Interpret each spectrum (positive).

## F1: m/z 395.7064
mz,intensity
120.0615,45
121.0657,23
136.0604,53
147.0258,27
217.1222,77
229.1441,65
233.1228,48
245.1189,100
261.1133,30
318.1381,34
Small ions: 121.0657 C8H9O+. Eluted at 3.0 min.

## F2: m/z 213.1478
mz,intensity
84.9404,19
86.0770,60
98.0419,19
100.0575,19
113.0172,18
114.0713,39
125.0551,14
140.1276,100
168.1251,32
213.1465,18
Mass differences fit CH3NO to 168.1251. Eluted at 2.9 min.

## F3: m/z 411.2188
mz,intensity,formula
84.0243,31,C4H3FN+
127.0711,36,
167.0672,22,
169.1207,100,
197.1153,47,C9H15N3O2+•
213.0693,24,C17H9+
215.1306,48,C9H16FN4O+
272.1517,30,C16H20N2O2+•
338.1310,28,C19H17FN3O2+
367.2264,51,
Likely formula C23H27FN4O2 ([M+H]+, ion C23H28FN4O2+). A better scan would help confirm this. Eluted at 3.0 min.
Ranked candidates for C23H27FN4O2 [M+H]+: Famitinib, CCN(CC)CCN1CCc2[nH]c(C=C3C(=O)Nc4ccc(F)cc43)c(C)c2C1=O 37%; not listed 63%

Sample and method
Mass spectrometer: maXis
Extract: methanol
Medium: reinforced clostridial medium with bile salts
Run type: medium control
Strain: Prevotella denticola DNF00960
Method: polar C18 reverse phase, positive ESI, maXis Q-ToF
Time: 72 h anaerobic incubation
Title: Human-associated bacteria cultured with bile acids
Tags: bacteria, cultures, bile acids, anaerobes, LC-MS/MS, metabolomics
